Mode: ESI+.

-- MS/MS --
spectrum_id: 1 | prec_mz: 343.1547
257.0438;10 C14H9O5+ loss of C6H14|240.1445;15|209.0364;11|205.0845;13 C12H13O3+ loss of C8H10O2|193.1602;17
183.0659;12 C9H11O4+ loss of C11H12O|164.0780;16|163.0762;100 C10H11O2+ loss of C10H12O3|152.0557;12|91.0556;13
Annotation: [M+H]+ of C20H22O5; best candidate, uncertain: Di(propylene glycol) dibenzoate, CC(COCC(C)OC(=O)c1ccccc1)OC(=O)c1ccccc1. Observed at 1.0 min.
Candidates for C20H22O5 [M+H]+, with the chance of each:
Di(propylene glycol) dibenzoate, CC(COCC(C)OC(=O)c1ccccc1)OC(=O)c1ccccc1, p=54%
something else, p=46%

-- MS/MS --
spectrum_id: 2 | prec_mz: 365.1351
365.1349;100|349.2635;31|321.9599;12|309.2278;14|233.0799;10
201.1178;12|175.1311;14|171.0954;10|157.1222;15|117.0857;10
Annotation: Best ion formula, uncertain: C20H22NaO5+. Another ion of the same compound would help confirm this. Observed at 1.1 min.

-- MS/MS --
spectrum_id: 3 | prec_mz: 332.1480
315.1352;3|150.0638;11|149.0593;100 C9H9O2+ (piece *CCOC(=O)c1ccccc1)|105.0330;10 C7H5O+ benzoyl
Annotation: [M+NH4]+ of C18H18O5, probably Diethylene glycol dibenzoate, O=C(OCCOCCOC(=O)c1ccccc1)c1ccccc1. Observed at 1.1 min.
Candidates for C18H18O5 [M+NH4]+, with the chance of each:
Diethylene glycol dibenzoate, O=C(OCCOCCOC(=O)c1ccccc1)c1ccccc1, p=82%
something else, p=18%

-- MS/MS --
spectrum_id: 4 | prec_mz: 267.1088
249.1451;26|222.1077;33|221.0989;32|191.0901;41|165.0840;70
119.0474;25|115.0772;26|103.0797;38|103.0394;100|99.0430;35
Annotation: Low-mass fragments fit 103.0394 C4H7O3+. No confident formula. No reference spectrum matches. Observed at 1.1 min.

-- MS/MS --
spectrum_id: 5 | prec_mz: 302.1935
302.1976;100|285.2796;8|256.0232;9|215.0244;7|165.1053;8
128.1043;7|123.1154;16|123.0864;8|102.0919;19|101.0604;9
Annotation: Low-mass fragments fit 102.0919 C5H12NO+, 101.0604 C5H9O2+. No confident formula. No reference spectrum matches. Observed at 1.2 min.

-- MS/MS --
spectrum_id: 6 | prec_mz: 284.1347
284.1325;19 C11H18N5O4+ precursor|267.1066;100 C11H15N4O4+ loss of NH3|265.0906;12|223.1295;10|221.1011;71
171.0621;10|147.0652;19|114.0906;10 C6H12NO+ loss of C5H6N4O3|103.0396;42 C4H7O3+ loss of C7H11N5O|89.0603;12 C4H9O2+ loss of C7H9N5O2
Annotation: Best ion formula, uncertain: C11H18N5O4+. This scan alone may not settle the call. Observed at 1.2 min.

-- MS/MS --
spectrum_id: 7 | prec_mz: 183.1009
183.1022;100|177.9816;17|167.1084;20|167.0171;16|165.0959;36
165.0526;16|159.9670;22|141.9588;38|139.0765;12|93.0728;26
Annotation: Best ion formula, uncertain: C10H15O3+. Much of the strong signal is not assigned to this ion. Observed at 1.2 min.

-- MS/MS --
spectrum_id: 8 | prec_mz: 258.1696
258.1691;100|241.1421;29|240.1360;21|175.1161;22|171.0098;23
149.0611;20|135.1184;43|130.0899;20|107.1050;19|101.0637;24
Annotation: Best ion formula, uncertain: C13H24NO4+. Observed at 1.2 min.

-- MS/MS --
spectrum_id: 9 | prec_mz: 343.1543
341.2668;10|328.2247;12|325.0400;13|309.1993;13|264.1512;11 C19H20O+•
208.0151;10|183.0921;11|163.0752;100 C10H11O2+ loss of C10H12O3|143.1087;13|105.0340;15 C7H5O+
Annotation: [M+H]+ of C20H22O5; a weak lead is Di(propylene glycol) dibenzoate, CC(COCC(C)OC(=O)c1ccccc1)OC(=O)c1ccccc1 or something close to it. Observed at 1.2 min.
Candidates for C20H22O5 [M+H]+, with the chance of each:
Di(propylene glycol) dibenzoate, CC(COCC(C)OC(=O)c1ccccc1)OC(=O)c1ccccc1, p=43%
2-(2-benzoyloxypropoxy)propyl benzoate, CC(COC(=O)c1ccccc1)OCC(C)OC(=O)c1ccccc1, p=3%
something else, p=54%

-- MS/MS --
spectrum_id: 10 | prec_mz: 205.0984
205.0997;25|189.0708;26|188.0713;100 C11H10NO2+ loss of NH3|186.1745;32|171.0706;20
146.0593;17 C9H8NO+ loss of C2H5NO|142.0642;14 C10H8N+ loss of CH5NO2|141.0874;14|141.0531;12|130.9685;15
Annotation: Best ion formula, uncertain: C11H13N2O2+. Observed at 1.2 min.
Candidates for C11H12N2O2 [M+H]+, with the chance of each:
Tryptophan, NC(Cc1c[nH]c2ccccc12)C(=O)O, p=28%
something else, p=72%

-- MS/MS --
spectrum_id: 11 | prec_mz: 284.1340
284.1299;11|267.1568;15|267.1091;97 C11H15N4O4+ loss of NH3|265.2520;12|222.0962;10
221.1633;11|221.1022;100 C10H13N4O2+ loss of CH5NO2|209.1024;14 C9H13N4O2+ loss of C2H5NO2|191.0932;14 C9H11N4O+ loss of C2H7NO3|103.0407;30 C7H5N+•
Annotation: Best ion formula, uncertain: C11H18N5O4+. Observed at 1.2 min.

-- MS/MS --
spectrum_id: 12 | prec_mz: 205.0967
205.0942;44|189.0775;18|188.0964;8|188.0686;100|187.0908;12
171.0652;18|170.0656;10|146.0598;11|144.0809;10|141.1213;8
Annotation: Ion C11H13N2O2+, likely [M+H]+ of C11H12N2O2; structure open. Observed at 1.3 min.

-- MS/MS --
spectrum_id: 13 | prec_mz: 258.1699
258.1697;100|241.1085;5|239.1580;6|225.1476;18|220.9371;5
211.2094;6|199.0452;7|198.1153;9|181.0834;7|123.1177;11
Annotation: Best ion formula, uncertain: C13H24NO4+. This scan alone may not settle the call. Observed at 1.3 min.

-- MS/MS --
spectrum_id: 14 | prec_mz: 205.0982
205.0951;20 C11H13N2O2+ precursor|189.0735;9|188.0694;100 C11H10NO2+ loss of NH3|169.1136;10|169.0838;16
146.0628;20|141.0896;11|129.0564;10|127.0365;8|125.0609;12
Annotation: Ion C11H13N2O2+, likely [M+H]+ of C11H12N2O2; structure open. Observed at 1.4 min.

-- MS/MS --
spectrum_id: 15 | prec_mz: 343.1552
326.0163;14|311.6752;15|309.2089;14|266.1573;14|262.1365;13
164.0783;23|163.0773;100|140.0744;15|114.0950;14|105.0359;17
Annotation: Best ion formula, uncertain: C20H23O5+. Much of the strong signal is not assigned to this ion. Observed at 1.4 min.

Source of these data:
Acquired on: maXis
Run type: blank
Project: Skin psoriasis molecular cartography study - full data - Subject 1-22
Keywords: Skin, Psoriasis
